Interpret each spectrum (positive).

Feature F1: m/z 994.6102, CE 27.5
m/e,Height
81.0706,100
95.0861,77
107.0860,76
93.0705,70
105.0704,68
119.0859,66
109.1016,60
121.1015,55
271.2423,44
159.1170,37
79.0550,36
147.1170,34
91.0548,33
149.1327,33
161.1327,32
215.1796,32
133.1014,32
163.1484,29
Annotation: Likely formula C53H84O16 ([M+NH4]+, ion C53H88NO16+). Confidence 0.76.
Fragment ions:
79.0550 C6H7+
81.0706 C6H9+
91.0548 C7H7+
93.0705 C7H9+
95.0861 C7H11+
105.0704 C8H9+
107.0860 C8H11+
109.1016 C8H13+
119.0859 C9H11+
121.1015 C9H13+
133.1014 C10H13+
147.1170 C11H15+
149.1327 C11H17+
159.1170 C12H15+
161.1327 C12H17+
163.1484 C12H19+
215.1796 C16H23+
271.2423 C20H31+

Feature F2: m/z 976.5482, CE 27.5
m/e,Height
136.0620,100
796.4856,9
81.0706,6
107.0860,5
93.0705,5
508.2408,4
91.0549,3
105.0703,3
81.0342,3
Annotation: Ion formula probably C48H82NO19+. Much of the strong signal is not assigned to this ion.

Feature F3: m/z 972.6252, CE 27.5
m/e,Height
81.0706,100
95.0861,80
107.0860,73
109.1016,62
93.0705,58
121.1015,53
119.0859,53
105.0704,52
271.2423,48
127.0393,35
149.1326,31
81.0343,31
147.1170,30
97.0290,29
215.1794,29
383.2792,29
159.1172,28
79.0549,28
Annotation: Low-mass fragments fit 159.1172 C12H15+, 149.1326 C11H17+, 147.1170 C11H15+, 127.0393 C6H7O3+, 121.1015 C9H13+, 119.0859 C9H11+, 109.1016 C8H13+, 107.0860 C8H11+, 105.0704 C8H9+, 97.0290 C5H5O2+, 95.0861 C7H11+, 93.0705 C7H9+, 81.0706 C6H9+, 81.0343 C5H5O+, 79.0549 C6H7+.

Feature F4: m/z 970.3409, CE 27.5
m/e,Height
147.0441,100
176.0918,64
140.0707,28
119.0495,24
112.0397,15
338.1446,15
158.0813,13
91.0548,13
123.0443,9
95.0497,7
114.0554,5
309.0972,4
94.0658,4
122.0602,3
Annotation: Ion formula probably C40H60NO26+. Confidence 0.77.
Fragment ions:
91.0548 C7H7+
95.0497 C6H7O+
112.0397 C5H6NO2+
114.0554 C5H8NO2+
119.0495 C8H7O+
123.0443 C7H7O2+
140.0707 C7H10NO2+
147.0441 C9H7O2+
158.0813 C7H12NO3+
176.0918 C7H14NO4+
309.0972 C15H17O7+
338.1446 C13H24NO9+

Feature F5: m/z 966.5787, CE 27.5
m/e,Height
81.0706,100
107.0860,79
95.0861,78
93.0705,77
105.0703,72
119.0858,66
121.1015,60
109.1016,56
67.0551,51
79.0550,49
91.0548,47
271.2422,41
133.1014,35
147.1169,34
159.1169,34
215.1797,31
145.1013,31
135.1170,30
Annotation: Ion formula probably C51H84NO16+. Confidence 0.63.
Fragment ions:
67.0551 C5H7+
79.0550 C6H7+
81.0706 C6H9+
91.0548 C7H7+
93.0705 C7H9+
95.0861 C7H11+
105.0703 C8H9+
107.0860 C8H11+
109.1016 C8H13+
119.0858 C9H11+
121.1015 C9H13+
133.1014 C10H13+
135.1170 C10H15+
145.1013 C11H13+
147.1169 C11H15+
159.1169 C12H15+
215.1797 C16H23+
271.2422 C20H31+

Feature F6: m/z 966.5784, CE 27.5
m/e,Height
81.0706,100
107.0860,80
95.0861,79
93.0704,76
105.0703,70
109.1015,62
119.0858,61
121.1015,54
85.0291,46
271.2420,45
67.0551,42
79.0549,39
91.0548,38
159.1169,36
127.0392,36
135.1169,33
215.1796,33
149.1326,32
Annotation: Ion formula probably C51H84NO16+. Confidence 0.63.
Fragment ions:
67.0551 C5H7+
79.0549 C6H7+
81.0706 C6H9+
85.0291 C4H5O2+
91.0548 C7H7+
93.0704 C7H9+
95.0861 C7H11+
105.0703 C8H9+
107.0860 C8H11+
109.1015 C8H13+
119.0858 C9H11+
121.1015 C9H13+
127.0392 C6H7O3+
135.1169 C10H15+
149.1326 C11H17+
159.1169 C12H15+
215.1796 C16H23+
271.2420 C20H31+

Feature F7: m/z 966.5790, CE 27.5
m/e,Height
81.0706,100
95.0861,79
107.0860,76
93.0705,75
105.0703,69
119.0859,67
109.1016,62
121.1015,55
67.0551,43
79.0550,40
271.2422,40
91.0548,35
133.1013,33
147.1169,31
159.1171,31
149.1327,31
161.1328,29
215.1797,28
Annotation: Ion formula probably C51H84NO16+. Confidence 0.63.
Fragment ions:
67.0551 C5H7+
79.0550 C6H7+
81.0706 C6H9+
91.0548 C7H7+
93.0705 C7H9+
95.0861 C7H11+
105.0703 C8H9+
107.0860 C8H11+
109.1016 C8H13+
119.0859 C9H11+
121.1015 C9H13+
133.1013 C10H13+
147.1169 C11H15+
149.1327 C11H17+
159.1171 C12H15+
161.1328 C12H17+
215.1797 C16H23+
271.2422 C20H31+

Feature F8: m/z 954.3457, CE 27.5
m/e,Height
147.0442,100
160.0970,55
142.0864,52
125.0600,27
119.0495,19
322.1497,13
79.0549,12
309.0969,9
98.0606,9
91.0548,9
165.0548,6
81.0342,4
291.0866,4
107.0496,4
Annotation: Ion formula probably C40H60NO25+. Confidence 0.57.
Fragment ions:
79.0549 C6H7+
81.0342 C5H5O+
91.0548 C7H7+
98.0606 C5H8NO+
119.0495 C8H7O+
125.0600 C7H9O2+
142.0864 C7H12NO2+
147.0442 C9H7O2+
160.0970 C7H14NO3+
165.0548 C9H9O3+
309.0969 C15H17O7+
322.1497 C13H24NO8+

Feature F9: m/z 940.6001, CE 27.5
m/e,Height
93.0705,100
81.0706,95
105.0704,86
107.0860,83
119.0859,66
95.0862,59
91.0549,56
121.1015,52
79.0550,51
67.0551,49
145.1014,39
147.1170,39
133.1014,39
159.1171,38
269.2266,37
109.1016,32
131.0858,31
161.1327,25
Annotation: Low-mass fragments fit 161.1327 C12H17+, 159.1171 C12H15+, 147.1170 C11H15+, 145.1014 C11H13+, 133.1014 C10H13+, 131.0858 C10H11+, 121.1015 C9H13+, 119.0859 C9H11+, 109.1016 C8H13+, 107.0860 C8H11+, 105.0704 C8H9+, 95.0862 C7H11+, 93.0705 C7H9+, 91.0549 C7H7+, 81.0706 C6H9+, 79.0550 C6H7+. Often a marker: 91.0549 (benzyl or tropylium); isomers are possible.

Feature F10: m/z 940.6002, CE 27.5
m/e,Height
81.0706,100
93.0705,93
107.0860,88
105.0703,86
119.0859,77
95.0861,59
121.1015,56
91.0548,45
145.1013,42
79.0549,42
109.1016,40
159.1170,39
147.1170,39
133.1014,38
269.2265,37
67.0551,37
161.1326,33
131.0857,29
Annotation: Low-mass fragments fit 161.1326 C12H17+, 159.1170 C12H15+, 147.1170 C11H15+, 145.1013 C11H13+, 133.1014 C10H13+, 131.0857 C10H11+, 121.1015 C9H13+, 119.0859 C9H11+, 109.1016 C8H13+, 107.0860 C8H11+, 105.0703 C8H9+, 95.0861 C7H11+, 93.0705 C7H9+, 91.0548 C7H7+, 81.0706 C6H9+, 79.0549 C6H7+. Often a marker: 91.0548 (benzyl or tropylium); isomers are possible.

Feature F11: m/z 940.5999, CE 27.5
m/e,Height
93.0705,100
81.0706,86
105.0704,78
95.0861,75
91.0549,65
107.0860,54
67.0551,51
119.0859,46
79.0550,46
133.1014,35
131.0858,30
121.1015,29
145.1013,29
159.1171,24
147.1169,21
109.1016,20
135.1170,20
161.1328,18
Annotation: Low-mass fragments fit 161.1328 C12H17+, 159.1171 C12H15+, 147.1169 C11H15+, 145.1013 C11H13+, 135.1170 C10H15+, 133.1014 C10H13+, 131.0858 C10H11+, 121.1015 C9H13+, 119.0859 C9H11+, 109.1016 C8H13+, 107.0860 C8H11+, 105.0704 C8H9+, 95.0861 C7H11+, 93.0705 C7H9+, 91.0549 C7H7+, 81.0706 C6H9+, 79.0550 C6H7+. Often a marker: 91.0549 (benzyl or tropylium); isomers are possible.

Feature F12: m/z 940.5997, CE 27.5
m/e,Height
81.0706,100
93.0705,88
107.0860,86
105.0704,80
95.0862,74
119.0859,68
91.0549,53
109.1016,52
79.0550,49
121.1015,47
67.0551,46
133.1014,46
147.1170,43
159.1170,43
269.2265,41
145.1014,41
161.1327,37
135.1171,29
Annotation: Low-mass fragments fit 161.1327 C12H17+, 159.1170 C12H15+, 147.1170 C11H15+, 145.1014 C11H13+, 135.1171 C10H15+, 133.1014 C10H13+, 121.1015 C9H13+, 119.0859 C9H11+, 109.1016 C8H13+, 107.0860 C8H11+, 105.0704 C8H9+, 95.0862 C7H11+, 93.0705 C7H9+, 91.0549 C7H7+, 81.0706 C6H9+, 79.0550 C6H7+. Often a marker: 91.0549 (benzyl or tropylium); isomers are possible.

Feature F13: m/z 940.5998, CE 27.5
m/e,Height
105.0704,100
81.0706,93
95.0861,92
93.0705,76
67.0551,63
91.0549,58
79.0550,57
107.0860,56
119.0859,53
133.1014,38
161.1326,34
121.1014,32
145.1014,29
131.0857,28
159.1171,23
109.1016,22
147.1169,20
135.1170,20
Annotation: Low-mass fragments fit 161.1326 C12H17+, 159.1171 C12H15+, 147.1169 C11H15+, 145.1014 C11H13+, 135.1170 C10H15+, 133.1014 C10H13+, 131.0857 C10H11+, 121.1014 C9H13+, 119.0859 C9H11+, 109.1016 C8H13+, 107.0860 C8H11+, 105.0704 C8H9+, 95.0861 C7H11+, 93.0705 C7H9+, 91.0549 C7H7+, 81.0706 C6H9+, 79.0550 C6H7+. Often a marker: 91.0549 (benzyl or tropylium); isomers are possible.

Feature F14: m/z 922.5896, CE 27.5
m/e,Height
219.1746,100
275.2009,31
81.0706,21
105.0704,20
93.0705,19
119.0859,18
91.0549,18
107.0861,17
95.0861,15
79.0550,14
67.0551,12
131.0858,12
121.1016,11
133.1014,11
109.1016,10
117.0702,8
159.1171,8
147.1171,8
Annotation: Low-mass fragments fit 159.1171 C12H15+, 147.1171 C11H15+, 133.1014 C10H13+, 131.0858 C10H11+, 121.1016 C9H13+, 119.0859 C9H11+, 117.0702 C9H9+, 109.1016 C8H13+, 107.0861 C8H11+, 105.0704 C8H9+, 95.0861 C7H11+, 93.0705 C7H9+, 91.0549 C7H7+, 81.0706 C6H9+, 79.0550 C6H7+. Often a marker: 91.0549 (benzyl or tropylium); isomers are possible.

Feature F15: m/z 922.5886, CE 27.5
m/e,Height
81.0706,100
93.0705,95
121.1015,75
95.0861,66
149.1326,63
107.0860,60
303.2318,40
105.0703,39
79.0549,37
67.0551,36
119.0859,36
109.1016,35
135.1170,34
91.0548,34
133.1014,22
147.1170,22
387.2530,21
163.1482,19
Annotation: Low-mass fragments fit 163.1482 C12H19+, 149.1326 C11H17+, 147.1170 C11H15+, 135.1170 C10H15+, 133.1014 C10H13+, 121.1015 C9H13+, 119.0859 C9H11+, 109.1016 C8H13+, 107.0860 C8H11+, 105.0703 C8H9+, 95.0861 C7H11+, 93.0705 C7H9+, 91.0548 C7H7+, 81.0706 C6H9+, 79.0549 C6H7+. Often a marker: 91.0548 (benzyl or tropylium); isomers are possible.

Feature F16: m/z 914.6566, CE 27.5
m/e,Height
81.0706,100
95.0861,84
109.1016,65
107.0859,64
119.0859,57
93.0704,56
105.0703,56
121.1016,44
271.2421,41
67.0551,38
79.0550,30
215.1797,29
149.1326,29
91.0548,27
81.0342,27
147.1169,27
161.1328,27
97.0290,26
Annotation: Likely formula C50H88O13 ([M+NH4]+, ion C50H92NO13+). Confidence 0.78.
Fragment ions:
67.0551 C5H7+
79.0550 C6H7+
81.0342 C5H5O+
81.0706 C6H9+
91.0548 C7H7+
93.0704 C7H9+
95.0861 C7H11+
97.0290 C5H5O2+
105.0703 C8H9+
107.0859 C8H11+
109.1016 C8H13+
119.0859 C9H11+
121.1016 C9H13+
147.1169 C11H15+
149.1326 C11H17+
161.1328 C12H17+
215.1797 C16H23+
271.2421 C20H31+

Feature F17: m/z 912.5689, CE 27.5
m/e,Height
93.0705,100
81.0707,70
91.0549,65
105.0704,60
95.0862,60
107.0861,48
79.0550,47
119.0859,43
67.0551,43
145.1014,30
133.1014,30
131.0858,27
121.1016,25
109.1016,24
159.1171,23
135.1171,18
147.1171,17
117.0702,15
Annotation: Low-mass fragments fit 159.1171 C12H15+, 147.1171 C11H15+, 145.1014 C11H13+, 135.1171 C10H15+, 133.1014 C10H13+, 131.0858 C10H11+, 121.1016 C9H13+, 119.0859 C9H11+, 117.0702 C9H9+, 109.1016 C8H13+, 107.0861 C8H11+, 105.0704 C8H9+, 95.0862 C7H11+, 93.0705 C7H9+, 91.0549 C7H7+, 81.0707 C6H9+, 79.0550 C6H7+. Often a marker: 91.0549 (benzyl or tropylium); isomers are possible.

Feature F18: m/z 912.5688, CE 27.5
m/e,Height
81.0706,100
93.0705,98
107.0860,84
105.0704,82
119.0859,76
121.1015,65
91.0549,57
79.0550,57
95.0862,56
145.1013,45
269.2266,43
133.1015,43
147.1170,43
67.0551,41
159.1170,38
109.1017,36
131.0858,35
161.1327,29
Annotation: Low-mass fragments fit 161.1327 C12H17+, 159.1170 C12H15+, 147.1170 C11H15+, 145.1013 C11H13+, 133.1015 C10H13+, 131.0858 C10H11+, 121.1015 C9H13+, 119.0859 C9H11+, 109.1017 C8H13+, 107.0860 C8H11+, 105.0704 C8H9+, 95.0862 C7H11+, 93.0705 C7H9+, 91.0549 C7H7+, 81.0706 C6H9+, 79.0550 C6H7+. Often a marker: 91.0549 (benzyl or tropylium); isomers are possible.

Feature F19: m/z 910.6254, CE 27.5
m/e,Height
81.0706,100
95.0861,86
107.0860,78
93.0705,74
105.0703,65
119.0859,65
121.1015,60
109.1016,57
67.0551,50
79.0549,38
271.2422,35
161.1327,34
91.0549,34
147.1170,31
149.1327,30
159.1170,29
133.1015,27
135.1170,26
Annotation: Ion formula probably C50H88NO13+. Confidence 0.63.
Fragment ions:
67.0551 C5H7+
79.0549 C6H7+
81.0706 C6H9+
91.0549 C7H7+
93.0705 C7H9+
95.0861 C7H11+
105.0703 C8H9+
107.0860 C8H11+
109.1016 C8H13+
119.0859 C9H11+
121.1015 C9H13+
133.1015 C10H13+
135.1170 C10H15+
147.1170 C11H15+
149.1327 C11H17+
159.1170 C12H15+
161.1327 C12H17+
271.2422 C20H31+

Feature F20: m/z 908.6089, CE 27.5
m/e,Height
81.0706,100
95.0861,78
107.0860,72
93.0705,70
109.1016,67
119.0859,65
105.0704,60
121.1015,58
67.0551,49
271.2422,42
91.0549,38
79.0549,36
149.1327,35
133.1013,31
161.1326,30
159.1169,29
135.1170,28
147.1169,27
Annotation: Likely formula C50H82O13 ([M+NH4]+, ion C50H86NO13+). Confidence 0.71.
Fragment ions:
67.0551 C5H7+
79.0549 C6H7+
81.0706 C6H9+
91.0549 C7H7+
93.0705 C7H9+
95.0861 C7H11+
105.0704 C8H9+
107.0860 C8H11+
109.1016 C8H13+
119.0859 C9H11+
121.1015 C9H13+
133.1013 C10H13+
135.1170 C10H15+
147.1169 C11H15+
149.1327 C11H17+
159.1169 C12H15+
161.1326 C12H17+
271.2422 C20H31+

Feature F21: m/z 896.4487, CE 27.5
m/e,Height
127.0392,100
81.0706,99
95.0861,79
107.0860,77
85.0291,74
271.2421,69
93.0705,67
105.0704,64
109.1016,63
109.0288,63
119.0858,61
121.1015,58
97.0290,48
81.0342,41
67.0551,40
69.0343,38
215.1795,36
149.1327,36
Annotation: Likely Nicotianoside XI, C=CC(C)(CCC=C(C)CCC=C(C)CCC=C(C)COC1OC(COC(=O)CC(=O)O)C(O)C(O)C1OC1OC(CO)C(O)C(O)C1O)OC1OC(CO)C(O)C(O)C1O or a close isomer (C41H66O20, [M+NH4]+). Confidence 0.77.
Fragment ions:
67.0551 C5H7+
69.0343 C4H5O+
81.0342 C5H5O+
81.0706 C6H9+
85.0291 C4H5O2+
93.0705 C7H9+
95.0861 C7H11+
97.0290 C5H5O2+
105.0704 C8H9+
107.0860 C8H11+
109.0288 C6H5O2+
109.1016 C8H13+
119.0858 C9H11+
121.1015 C9H13+
127.0392 C6H7O3+
149.1327 C11H17+
215.1795 C16H23+
271.2421 C20H31+

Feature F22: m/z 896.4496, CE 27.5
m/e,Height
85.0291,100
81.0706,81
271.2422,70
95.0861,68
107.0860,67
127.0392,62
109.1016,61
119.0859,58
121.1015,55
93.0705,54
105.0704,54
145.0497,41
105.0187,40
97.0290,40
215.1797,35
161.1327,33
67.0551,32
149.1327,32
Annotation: Likely Nicotianoside XI, C=CC(C)(CCC=C(C)CCC=C(C)CCC=C(C)COC1OC(COC(=O)CC(=O)O)C(O)C(O)C1OC1OC(CO)C(O)C(O)C1O)OC1OC(CO)C(O)C(O)C1O or a close isomer (C41H66O20, [M+NH4]+). Confidence 0.77.
Fragment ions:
67.0551 C5H7+
81.0706 C6H9+
85.0291 C4H5O2+
93.0705 C7H9+
95.0861 C7H11+
97.0290 C5H5O2+
105.0187 C3H5O4+
105.0704 C8H9+
107.0860 C8H11+
109.1016 C8H13+
119.0859 C9H11+
121.1015 C9H13+
127.0392 C6H7O3+
145.0497 C6H9O4+
149.1327 C11H17+
161.1327 C12H17+
215.1797 C16H23+
271.2422 C20H31+

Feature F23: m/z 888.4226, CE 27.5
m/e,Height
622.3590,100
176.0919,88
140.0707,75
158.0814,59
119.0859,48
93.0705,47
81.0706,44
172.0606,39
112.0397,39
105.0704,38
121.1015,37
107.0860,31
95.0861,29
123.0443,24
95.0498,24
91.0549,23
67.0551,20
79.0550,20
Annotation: Ion formula probably C42H66NO19+. Confidence 0.76.
Fragment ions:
67.0551 C5H7+
79.0550 C6H7+
81.0706 C6H9+
91.0549 C7H7+
93.0705 C7H9+
95.0498 C6H7O+
95.0861 C7H11+
105.0704 C8H9+
107.0860 C8H11+
112.0397 C5H6NO2+
119.0859 C9H11+
121.1015 C9H13+
123.0443 C7H7O2+
140.0707 C7H10NO2+
158.0814 C7H12NO3+
172.0606 C7H10NO4+
176.0919 C7H14NO4+
622.3590 C33H52NO10+

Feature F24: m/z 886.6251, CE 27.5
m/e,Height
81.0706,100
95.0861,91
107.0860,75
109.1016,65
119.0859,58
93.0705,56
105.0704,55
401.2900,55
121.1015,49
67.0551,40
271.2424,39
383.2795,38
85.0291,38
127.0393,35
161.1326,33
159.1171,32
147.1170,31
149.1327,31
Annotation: Likely formula C48H84O13 ([M+NH4]+, ion C48H88NO13+). Confidence 0.78.
Fragment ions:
67.0551 C5H7+
81.0706 C6H9+
85.0291 C4H5O2+
93.0705 C7H9+
95.0861 C7H11+
105.0704 C8H9+
107.0860 C8H11+
109.1016 C8H13+
119.0859 C9H11+
121.1015 C9H13+
127.0393 C6H7O3+
147.1170 C11H15+
149.1327 C11H17+
159.1171 C12H15+
161.1326 C12H17+
271.2424 C20H31+
383.2795 C22H39O5+
401.2900 C22H41O6+

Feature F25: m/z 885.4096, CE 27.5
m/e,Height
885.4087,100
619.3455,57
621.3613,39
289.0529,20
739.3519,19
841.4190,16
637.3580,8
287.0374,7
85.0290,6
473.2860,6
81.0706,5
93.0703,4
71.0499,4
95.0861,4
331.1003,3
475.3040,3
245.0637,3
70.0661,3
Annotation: Likely MalonylHexsose + Hexsose-deoxyHexose + C20H32, C=CC(C)(CCC=C(C)CCC=C(C)CCC=C(C)COC1OC(COC(=O)CC(=O)O)C(O)C(O)C1O)OC1OC(CO)C(OC2OC(C)C(O)C(O)C2O)C(O)C1O or a close isomer (C41H66O19, [M+Na]+). Confidence 0.84.
Fragment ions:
71.0499 C4H7O+
81.0706 C6H9+
85.0290 C4H5O2+
93.0703 C7H9+
95.0861 C7H11+
245.0637 C8H14NaO7+
287.0374 C9H12NaO9+
289.0529 C9H14NaO9+
331.1003 C12H20NaO9+
473.2860 C35H37O+
475.3040 C26H44NaO6+
619.3455 C32H52NaO10+
621.3613 C32H54NaO10+
739.3519 C35H56NaO15+ (loss of C6H10O4)
841.4190 C40H66NaO17+ (loss of CO2)
885.4087 precursor
Possible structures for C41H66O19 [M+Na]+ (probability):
33% MalonylHexsose + Hexsose-deoxyHexose + C20H32, C=CC(C)(CCC=C(C)CCC=C(C)CCC=C(C)COC1OC(COC(=O)CC(=O)O)C(O)C(O)C1O)OC1OC(CO)C(OC2OC(C)C(O)C(O)C2O)C(O)C1O
10% Nicotianoside Ib, C=CC(C)(CCC=C(C)CCC=C(C)CCC=C(C)COC1OC(CO)C(O)C(O)C1O)OC1OC(COC(=O)CC(=O)O)C(OC2OC(C)C(O)C(O)C2O)C(O)C1O
57% other

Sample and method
Species named by the depositors: Lycium chinense
Mass spectrometer: Q Exactive
Data set: Reference metabolome of Lycium chinense, several tissues, redundant spectra removed
